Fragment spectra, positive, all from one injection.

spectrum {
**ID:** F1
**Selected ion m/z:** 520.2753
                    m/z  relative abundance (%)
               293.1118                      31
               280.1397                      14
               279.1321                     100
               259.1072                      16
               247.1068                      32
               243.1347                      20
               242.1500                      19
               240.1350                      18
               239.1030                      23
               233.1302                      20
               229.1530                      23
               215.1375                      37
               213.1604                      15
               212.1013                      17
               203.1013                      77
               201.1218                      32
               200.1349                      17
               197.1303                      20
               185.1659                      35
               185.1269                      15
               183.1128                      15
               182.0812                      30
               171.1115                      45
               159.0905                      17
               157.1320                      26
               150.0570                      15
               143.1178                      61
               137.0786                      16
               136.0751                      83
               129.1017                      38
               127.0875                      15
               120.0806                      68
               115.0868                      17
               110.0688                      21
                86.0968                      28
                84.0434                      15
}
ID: Tentative composition C25H38N5O7+. This scan alone may not settle the call. RT = 199 s.
Ranked candidates for C25H37N5O7 [M+H]+: CCOC(=O)C(NC(=O)CNC(=O)C(Cc1ccccc1)NC(=O)C(CC(C)C)NC(=O)CN)C(C)=O (0.10); CCC(C)C(NC(=O)C(CC(C)C)NC(=O)O)C(=O)C(=O)NCC(=O)NC(Cc1ccccc1)C(N)=O (0.04); not listed (0.86)

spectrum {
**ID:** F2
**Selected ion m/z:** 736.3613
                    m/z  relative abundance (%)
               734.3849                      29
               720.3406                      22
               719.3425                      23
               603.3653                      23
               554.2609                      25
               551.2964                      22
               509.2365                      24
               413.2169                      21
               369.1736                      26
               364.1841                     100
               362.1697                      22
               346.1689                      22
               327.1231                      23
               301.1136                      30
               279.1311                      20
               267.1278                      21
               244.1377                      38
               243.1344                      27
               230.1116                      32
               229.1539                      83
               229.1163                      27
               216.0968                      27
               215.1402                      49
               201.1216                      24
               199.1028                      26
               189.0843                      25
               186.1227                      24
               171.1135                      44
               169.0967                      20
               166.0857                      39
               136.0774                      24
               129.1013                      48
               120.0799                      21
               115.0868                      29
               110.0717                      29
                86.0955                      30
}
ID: By mass alone: 169.0967 C8H13N2O2+, 120.0799 C8H10N+, 115.0868 C5H11N2O+, 86.0955 C5H12N+. Commonly read as 120.0799 (phenylalanine immonium), 86.0955 (leucine or isoleucine immonium), though other structures fit. No confident formula. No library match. RT = 199 s

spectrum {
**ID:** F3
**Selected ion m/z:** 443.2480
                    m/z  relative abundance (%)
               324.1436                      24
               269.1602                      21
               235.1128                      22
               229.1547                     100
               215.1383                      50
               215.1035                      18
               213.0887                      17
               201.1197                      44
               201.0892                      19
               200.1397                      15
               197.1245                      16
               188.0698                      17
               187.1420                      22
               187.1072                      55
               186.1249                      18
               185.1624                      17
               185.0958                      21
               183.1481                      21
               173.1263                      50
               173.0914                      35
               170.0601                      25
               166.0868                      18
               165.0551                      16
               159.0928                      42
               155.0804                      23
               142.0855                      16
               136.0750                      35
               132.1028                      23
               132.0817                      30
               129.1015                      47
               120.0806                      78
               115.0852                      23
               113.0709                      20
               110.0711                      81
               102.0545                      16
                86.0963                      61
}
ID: By mass alone: 173.0914 C7H13N2O3+, 120.0806 C8H10N+, 113.0709 C5H9N2O+, 110.0711 C5H8N3+, 102.0545 C4H8NO2+, 86.0963 C5H12N+. Commonly read as 120.0806 (phenylalanine immonium), 110.0711 (histidine immonium), though other structures fit. No confident formula. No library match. RT = 200 s

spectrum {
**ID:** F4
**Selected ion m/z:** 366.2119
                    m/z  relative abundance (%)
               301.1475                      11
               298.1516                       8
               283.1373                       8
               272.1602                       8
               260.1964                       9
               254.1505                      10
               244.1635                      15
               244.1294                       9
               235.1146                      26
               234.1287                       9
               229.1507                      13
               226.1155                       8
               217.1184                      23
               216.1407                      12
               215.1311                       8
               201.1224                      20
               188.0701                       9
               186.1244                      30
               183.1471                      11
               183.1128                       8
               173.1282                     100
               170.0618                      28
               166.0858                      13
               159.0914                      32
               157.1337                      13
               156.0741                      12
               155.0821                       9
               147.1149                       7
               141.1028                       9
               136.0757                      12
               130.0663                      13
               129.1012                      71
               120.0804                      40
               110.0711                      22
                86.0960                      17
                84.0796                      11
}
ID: By mass alone: 173.1282 C8H17N2O2+, 159.0914 C10H11N2+, 157.1337 C8H17N2O+, 136.0757 C8H10NO+, 120.0804 C8H10N+, 110.0711 C5H8N3+, 86.0960 C5H12N+. Commonly read as 159.0914 (tryptophan immonium), 120.0804 (phenylalanine immonium), 110.0711 (histidine immonium), though other structures fit. No confident formula. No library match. RT = 201 s

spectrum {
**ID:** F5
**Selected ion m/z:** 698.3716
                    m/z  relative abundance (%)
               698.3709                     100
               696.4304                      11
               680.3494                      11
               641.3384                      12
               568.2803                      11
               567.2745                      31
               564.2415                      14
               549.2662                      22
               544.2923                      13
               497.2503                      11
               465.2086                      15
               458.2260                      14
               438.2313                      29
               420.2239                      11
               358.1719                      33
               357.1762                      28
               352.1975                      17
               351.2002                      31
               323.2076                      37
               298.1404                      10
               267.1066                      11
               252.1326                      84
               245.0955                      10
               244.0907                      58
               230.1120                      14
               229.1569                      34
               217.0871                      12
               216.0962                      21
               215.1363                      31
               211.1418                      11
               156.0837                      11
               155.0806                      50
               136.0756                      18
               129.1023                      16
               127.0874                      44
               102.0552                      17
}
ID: Fragments: 252.1326 C12H18N3O3+, 155.0806 C7H11N2O2+. Tentative composition C31H52N7O11+. RT = 201 s

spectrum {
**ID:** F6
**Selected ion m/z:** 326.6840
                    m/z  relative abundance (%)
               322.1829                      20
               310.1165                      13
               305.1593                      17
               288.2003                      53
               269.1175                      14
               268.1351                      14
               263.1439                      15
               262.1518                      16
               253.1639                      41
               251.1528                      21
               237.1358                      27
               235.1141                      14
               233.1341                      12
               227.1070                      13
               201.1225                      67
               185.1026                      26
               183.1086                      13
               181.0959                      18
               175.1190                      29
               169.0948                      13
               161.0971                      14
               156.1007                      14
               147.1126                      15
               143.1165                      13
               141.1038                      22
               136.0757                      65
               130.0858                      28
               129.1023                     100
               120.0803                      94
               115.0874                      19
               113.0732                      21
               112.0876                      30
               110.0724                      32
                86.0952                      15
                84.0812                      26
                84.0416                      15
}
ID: By mass alone: 120.0803 C8H10N+, 84.0812 C5H10N+. Commonly read as 120.0803 (phenylalanine immonium), 84.0812 (lysine or pipecolate immonium), though other structures fit. No confident formula. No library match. RT = 202 s

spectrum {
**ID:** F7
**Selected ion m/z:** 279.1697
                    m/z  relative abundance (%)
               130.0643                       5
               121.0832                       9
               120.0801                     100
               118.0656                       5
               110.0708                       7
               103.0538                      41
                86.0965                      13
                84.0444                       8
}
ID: Fragment formulas: 120.0801 C8H10N+, 103.0538 C8H7+. Likely H-Ile-Phe, CCC(C)C(N)C(=O)NC(Cc1ccccc1)C(=O)O or a close isomer (C15H22N2O3, [M+H]+). RT = 202 s.
Ranked candidates for C15H22N2O3 [M+H]+: H-Phe-Leu-OH, CC(C)CC(NC(=O)C(N)Cc1ccccc1)C(=O)O (0.13); H-Ile-Phe, CCC(C)C(N)C(=O)NC(Cc1ccccc1)C(=O)O (0.04); Phenylalanylisoleucine, CCC(C)C(NC(=O)C(N)Cc1ccccc1)C(=O)O (0.04); not listed (0.79)

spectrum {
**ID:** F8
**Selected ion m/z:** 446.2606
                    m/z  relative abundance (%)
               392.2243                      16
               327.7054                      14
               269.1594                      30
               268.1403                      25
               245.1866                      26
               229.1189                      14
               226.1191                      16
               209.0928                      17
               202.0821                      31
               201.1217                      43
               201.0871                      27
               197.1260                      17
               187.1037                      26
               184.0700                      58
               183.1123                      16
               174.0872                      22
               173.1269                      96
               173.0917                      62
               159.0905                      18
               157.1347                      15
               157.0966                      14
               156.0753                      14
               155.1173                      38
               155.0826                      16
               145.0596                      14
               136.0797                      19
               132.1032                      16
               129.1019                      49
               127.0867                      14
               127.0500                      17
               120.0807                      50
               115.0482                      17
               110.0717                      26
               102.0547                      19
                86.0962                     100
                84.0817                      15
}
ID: By mass alone: 173.0917 C7H13N2O3+, 159.0905 C10H11N2+, 155.1173 C8H15N2O+, 129.1019 C6H13N2O+, 127.0500 C5H7N2O2+, 120.0807 C8H10N+, 102.0547 C4H8NO2+, 86.0962 C5H12N+. Commonly read as 159.0905 (tryptophan immonium), 120.0807 (phenylalanine immonium), 86.0962 (leucine or isoleucine immonium), though other structures fit. No confident formula. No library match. RT = 202 s

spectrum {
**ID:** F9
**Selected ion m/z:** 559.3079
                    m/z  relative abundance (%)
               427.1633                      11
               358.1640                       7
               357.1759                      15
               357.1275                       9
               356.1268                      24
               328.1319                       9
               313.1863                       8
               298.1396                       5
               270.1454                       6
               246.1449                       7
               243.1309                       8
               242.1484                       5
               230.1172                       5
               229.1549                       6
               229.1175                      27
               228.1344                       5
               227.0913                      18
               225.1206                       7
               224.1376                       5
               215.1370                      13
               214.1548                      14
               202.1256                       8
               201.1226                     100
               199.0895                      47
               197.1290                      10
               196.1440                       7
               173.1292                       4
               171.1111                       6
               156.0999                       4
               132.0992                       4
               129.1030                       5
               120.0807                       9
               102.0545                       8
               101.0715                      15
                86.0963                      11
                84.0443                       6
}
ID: Tentative composition C24H43N6O9+. This scan alone may not settle the call. RT = 203 s

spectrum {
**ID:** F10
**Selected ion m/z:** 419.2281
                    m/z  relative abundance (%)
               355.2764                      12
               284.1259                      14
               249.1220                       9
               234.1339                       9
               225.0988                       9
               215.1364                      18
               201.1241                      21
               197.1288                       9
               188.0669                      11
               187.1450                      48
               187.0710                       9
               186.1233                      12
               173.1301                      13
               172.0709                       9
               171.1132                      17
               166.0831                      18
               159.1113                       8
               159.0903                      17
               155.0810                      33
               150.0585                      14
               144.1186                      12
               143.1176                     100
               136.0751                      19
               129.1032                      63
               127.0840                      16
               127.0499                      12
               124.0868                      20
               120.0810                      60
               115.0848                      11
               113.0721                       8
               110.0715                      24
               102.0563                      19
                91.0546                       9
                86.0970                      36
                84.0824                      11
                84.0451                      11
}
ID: By mass alone: 172.0709 C6H10N3O3+, 155.0810 C7H11N2O2+, 143.1176 C7H15N2O+, 136.0751 C8H10NO+, 127.0499 C5H7N2O2+, 120.0810 C8H10N+, 91.0546 C7H7+. Commonly read as 136.0751 (tyrosine immonium), 120.0810 (phenylalanine immonium), though other structures fit. No confident formula. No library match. RT = 203 s

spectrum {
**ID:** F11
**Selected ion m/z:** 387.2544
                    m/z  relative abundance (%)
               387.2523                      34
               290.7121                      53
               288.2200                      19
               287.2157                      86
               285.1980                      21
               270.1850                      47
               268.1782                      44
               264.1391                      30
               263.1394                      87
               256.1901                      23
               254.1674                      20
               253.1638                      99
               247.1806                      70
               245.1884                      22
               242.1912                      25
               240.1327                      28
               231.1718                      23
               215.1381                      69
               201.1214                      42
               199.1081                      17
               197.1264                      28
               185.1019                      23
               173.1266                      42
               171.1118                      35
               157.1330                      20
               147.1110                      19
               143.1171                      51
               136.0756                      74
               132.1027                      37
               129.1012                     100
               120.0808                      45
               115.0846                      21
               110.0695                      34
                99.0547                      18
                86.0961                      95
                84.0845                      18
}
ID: By mass alone: 157.1330 C8H17N2O+, 136.0756 C8H10NO+, 120.0808 C8H10N+, 99.0547 C4H7N2O+, 86.0961 C5H12N+. Commonly read as 136.0756 (tyrosine immonium), 120.0808 (phenylalanine immonium), 86.0961 (leucine or isoleucine immonium), though other structures fit. No confident formula. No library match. RT = 203 s

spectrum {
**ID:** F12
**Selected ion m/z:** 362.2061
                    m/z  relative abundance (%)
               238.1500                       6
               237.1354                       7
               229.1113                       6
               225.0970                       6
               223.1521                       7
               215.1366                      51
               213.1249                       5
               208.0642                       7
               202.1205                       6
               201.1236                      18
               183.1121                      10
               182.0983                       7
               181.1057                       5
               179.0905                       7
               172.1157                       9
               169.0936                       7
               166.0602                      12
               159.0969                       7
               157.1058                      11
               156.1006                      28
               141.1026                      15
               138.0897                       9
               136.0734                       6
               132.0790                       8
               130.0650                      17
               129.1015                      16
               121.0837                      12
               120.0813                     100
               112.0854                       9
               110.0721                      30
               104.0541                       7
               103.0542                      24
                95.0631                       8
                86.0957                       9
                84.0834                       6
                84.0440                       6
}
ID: Main product ions: 156.1006 C8H14NO2+, 120.0813 C8H10N+. Tentative composition C19H28N3O4+. RT = 204 s.
Ranked candidates: Phe-Pro-Val, CC(C)C(NC(=O)C1CCCN1C(=O)C(N)Cc1ccccc1)C(=O)O as [M+H]+ (0.08); Phe-Thr-Ile, CCC(C)C(NC(=O)C(NC(=O)C(N)Cc1ccccc1)C(C)O)C(=O)O as [M+H-H2O]+ (0.06); Phe-Ile-Thr, CCC(C)C(NC(=O)C(N)Cc1ccccc1)C(=O)NC(C(=O)O)C(C)O as [M+H-H2O]+ (0.05); not listed (0.81)

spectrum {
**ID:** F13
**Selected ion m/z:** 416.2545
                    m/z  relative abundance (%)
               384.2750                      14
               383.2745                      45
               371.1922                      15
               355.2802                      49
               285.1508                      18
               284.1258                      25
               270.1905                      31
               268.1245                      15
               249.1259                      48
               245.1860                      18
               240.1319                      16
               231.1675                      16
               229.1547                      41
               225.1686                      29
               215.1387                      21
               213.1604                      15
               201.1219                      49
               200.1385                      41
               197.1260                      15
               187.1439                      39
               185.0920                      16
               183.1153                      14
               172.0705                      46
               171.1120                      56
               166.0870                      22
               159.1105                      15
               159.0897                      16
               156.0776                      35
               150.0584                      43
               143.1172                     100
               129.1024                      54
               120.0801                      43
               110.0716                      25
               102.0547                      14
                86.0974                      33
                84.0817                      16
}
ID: By mass alone: 172.0705 C6H10N3O3+, 129.1024 C6H13N2O+, 120.0801 C8H10N+, 102.0547 C4H8NO2+. Commonly read as 120.0801 (phenylalanine immonium), though other structures fit. No confident formula. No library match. RT = 204 s

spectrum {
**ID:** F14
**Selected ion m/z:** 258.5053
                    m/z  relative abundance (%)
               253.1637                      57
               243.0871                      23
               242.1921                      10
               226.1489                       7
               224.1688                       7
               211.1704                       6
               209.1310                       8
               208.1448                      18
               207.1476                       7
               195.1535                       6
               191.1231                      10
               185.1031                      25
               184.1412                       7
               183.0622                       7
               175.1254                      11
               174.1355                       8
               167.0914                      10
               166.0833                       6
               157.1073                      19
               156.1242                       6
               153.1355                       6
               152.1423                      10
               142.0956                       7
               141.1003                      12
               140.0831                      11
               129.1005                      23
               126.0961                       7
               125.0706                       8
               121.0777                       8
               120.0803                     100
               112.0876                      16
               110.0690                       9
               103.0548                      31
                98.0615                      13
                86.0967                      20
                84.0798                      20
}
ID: No confident formula. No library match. RT = 204 s

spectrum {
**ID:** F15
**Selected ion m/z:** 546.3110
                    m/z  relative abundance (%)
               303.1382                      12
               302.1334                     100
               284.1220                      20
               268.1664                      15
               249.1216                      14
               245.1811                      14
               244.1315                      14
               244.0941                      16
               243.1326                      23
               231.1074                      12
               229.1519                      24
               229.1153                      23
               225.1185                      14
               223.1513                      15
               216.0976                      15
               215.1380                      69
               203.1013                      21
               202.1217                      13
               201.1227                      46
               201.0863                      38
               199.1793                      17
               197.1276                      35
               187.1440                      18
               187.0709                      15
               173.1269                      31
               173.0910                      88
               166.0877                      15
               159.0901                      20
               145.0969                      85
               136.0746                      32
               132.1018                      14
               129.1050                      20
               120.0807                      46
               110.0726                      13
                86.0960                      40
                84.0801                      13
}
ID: Peaks explained: 302.1334 C12H20N3O6+, 173.0910 C7H13N2O3+, 145.0969 C6H13N2O2+. Tentative composition C24H44N5O9+. RT = 204 s

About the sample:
Sample origin: Homo sapiens
Instrument: maXis
Material: sputum
Clinical group: cystic fibrosis
Method: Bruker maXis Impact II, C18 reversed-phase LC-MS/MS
Extract: ethyl acetate and methanol
Project: Longitudinal CF Sputum Samples
Keywords: Cystic Fibrosis
